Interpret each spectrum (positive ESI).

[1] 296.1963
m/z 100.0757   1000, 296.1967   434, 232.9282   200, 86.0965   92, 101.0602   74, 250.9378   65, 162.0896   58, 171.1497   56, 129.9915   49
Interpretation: Ranked ion formulas (unconfirmed): C15H26N3O3+ 0.51. If right, neutral C15H25N3O3, [M+H]+. Assuming C15H26N3O3+: fragment formulas: 171.1497 C9H19N2O+, 101.0602 C5H9O2+, 100.0757 C5H10NO+, 86.0965 C5H12N+. Retention time: 71 s.

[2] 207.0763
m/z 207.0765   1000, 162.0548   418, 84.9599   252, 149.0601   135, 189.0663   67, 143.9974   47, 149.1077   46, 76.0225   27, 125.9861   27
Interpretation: Ion formula probably C10H11N2O3+. Confidence 0.82. Retention time: 66 s.
Assigned peaks: m/z 207.0765 C10H11N2O3+ (precursor); m/z 189.0663 C10H9N2O2+ (H2O lost); m/z 162.0548 C9H8NO2+ (CH3NO lost); m/z 149.0601 C9H9O2+ (CH2N2O lost)

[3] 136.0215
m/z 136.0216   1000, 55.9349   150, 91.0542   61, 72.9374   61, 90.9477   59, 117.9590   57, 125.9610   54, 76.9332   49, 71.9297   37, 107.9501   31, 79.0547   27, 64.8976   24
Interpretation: Likely inorganic or metal-containing ion. Confidence 0.80. Retention time: 76 s.

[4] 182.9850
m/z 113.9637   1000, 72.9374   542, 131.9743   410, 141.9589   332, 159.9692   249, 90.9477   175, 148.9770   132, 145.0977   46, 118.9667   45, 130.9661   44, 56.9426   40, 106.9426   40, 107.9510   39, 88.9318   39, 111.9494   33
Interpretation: Likely inorganic or metal-containing ion. Confidence 0.80. Retention time: 64 s.

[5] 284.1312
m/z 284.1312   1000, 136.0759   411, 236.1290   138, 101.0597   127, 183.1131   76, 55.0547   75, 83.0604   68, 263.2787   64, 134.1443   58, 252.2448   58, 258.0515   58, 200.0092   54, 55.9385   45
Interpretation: Ion formula probably C14H22NO3S+. Confidence 0.55. Retention time: 68 s.
Assigned peaks: m/z 284.1312 C14H22NO3S+ (precursor); m/z 236.1290 C13H18NO3+ (CH4S lost); m/z 136.0759 C8H10NO+; m/z 101.0597 C5H9O2+; m/z 55.0547 C4H7+

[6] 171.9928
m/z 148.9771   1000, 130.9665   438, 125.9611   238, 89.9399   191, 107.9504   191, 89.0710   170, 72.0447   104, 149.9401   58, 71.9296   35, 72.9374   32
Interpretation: Likely inorganic or metal-containing ion. Confidence 0.80. Retention time: 78 s.

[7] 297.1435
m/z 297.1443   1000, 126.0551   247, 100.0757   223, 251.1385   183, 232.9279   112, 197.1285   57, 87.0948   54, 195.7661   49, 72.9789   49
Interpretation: Ion formula probably C14H21N2O5+. Confidence 0.66. Retention time: 76 s.
Assigned peaks: m/z 297.1443 C14H21N2O5+ (precursor); m/z 251.1385 C13H19N2O3+ (CH2O2 lost); m/z 197.1285 C10H17N2O2+; m/z 126.0551 C6H8NO2+; m/z 100.0757 C5H10NO+

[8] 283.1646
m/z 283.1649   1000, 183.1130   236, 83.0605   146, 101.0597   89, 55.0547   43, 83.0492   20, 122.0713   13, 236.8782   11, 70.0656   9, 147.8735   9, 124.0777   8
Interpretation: Ion formula probably C14H23N2O4+. Confidence 0.62. Retention time: 61 s.
Assigned peaks: m/z 283.1649 C14H23N2O4+ (precursor); m/z 183.1130 C9H15N2O2+; m/z 101.0597 C5H9O2+; m/z 83.0605 C4H7N2+; m/z 83.0492 C5H7O+; m/z 55.0547 C4H7+
Chance of each structure for C14H23N2O4 [M]+: 0.16 Cc1n(CCCCC(=O)O)cc[n+]1CCCCC(=O)O (in silico); 0.84 other

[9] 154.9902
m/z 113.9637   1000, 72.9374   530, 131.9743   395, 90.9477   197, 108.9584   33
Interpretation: Likely inorganic or metal-containing ion. Confidence 0.80. Retention time: 68 s.

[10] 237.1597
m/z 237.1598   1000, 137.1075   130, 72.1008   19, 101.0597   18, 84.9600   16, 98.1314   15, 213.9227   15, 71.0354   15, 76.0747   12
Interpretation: Ion formula probably C13H21N2O2+. Confidence 0.71. Retention time: 72 s.
Assigned peaks: m/z 237.1598 C13H21N2O2+ (precursor); m/z 137.1075 C8H13N2+; m/z 101.0597 C5H9O2+; m/z 76.0747 C3H10NO+

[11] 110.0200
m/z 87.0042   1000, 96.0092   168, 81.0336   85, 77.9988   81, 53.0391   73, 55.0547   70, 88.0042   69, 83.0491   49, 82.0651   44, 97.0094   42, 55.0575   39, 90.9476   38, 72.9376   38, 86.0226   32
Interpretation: Reads as magnesium adduct ion (MgC2H4N3O+). This scan alone may not settle the call. Confidence 0.90. Retention time: 74 s.

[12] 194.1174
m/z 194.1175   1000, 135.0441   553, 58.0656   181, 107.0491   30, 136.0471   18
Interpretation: [M]+ of C11H16NO2; a weak lead is (4-carboxyphenyl)methyl-trimethylazanium, C[N+](C)(C)Cc1ccc(C(=O)O)cc1 or something close to it. Confidence 0.52. Retention time: 66 s.
Assigned peaks: m/z 194.1175 C11H16NO2+ (precursor); m/z 135.0441 C8H7O2+ (C3H9N lost); m/z 107.0491 C7H7O+ (C4H9NO lost); m/z 58.0656 C3H8N+
Chance of each structure for C11H16NO2 [M]+: 0.48 (4-carboxyphenyl)methyl-trimethylazanium, C[N+](C)(C)Cc1ccc(C(=O)O)cc1; 0.06 (3-carboxyphenyl)methyl-trimethylazanium, C[N+](C)(C)Cc1cccc(C(=O)O)c1; 0.46 other

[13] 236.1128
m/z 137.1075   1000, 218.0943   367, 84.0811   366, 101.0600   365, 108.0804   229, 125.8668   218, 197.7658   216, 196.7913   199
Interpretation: By mass alone: 137.1075 C8H13N2+, 101.0600 C5H9O2+, 84.0811 C5H10N+. Retention time: 72 s.

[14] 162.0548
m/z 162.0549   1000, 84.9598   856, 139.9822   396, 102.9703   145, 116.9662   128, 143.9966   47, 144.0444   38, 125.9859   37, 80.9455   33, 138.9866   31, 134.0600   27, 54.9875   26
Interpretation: Ion formula probably C9H8NO2+. Possibly formed in the source. Some main peaks are unassigned, so the spectrum may be mixed. Retention time: 68 s.

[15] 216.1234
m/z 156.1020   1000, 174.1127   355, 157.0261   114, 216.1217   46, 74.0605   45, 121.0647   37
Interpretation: C10H18NO4+; most likely C10H17NO4 as [M+H]+. No structure assigned. Confidence 0.85. Retention time: 63 s.
Assigned peaks: m/z 216.1217 C10H18NO4+ (precursor); m/z 174.1127 C8H16NO3+ (C2H2O lost); m/z 156.1020 C8H14NO2+ (C2H4O2 lost); m/z 74.0605 C3H8NO+

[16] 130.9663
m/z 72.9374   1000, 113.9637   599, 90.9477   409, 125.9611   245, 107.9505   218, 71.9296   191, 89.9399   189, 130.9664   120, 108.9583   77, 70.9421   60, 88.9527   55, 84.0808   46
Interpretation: Likely inorganic or metal-containing ion. Confidence 0.80. Retention time: 67 s.

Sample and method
Organism or sample type: Rattus norvegicus
Acquired on: Q Exactive
Preparation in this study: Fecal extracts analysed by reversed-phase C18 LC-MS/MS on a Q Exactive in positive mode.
This injection: treatment: prebiotic diet; material: feces
Project: ONR Primary - Rat - fecal
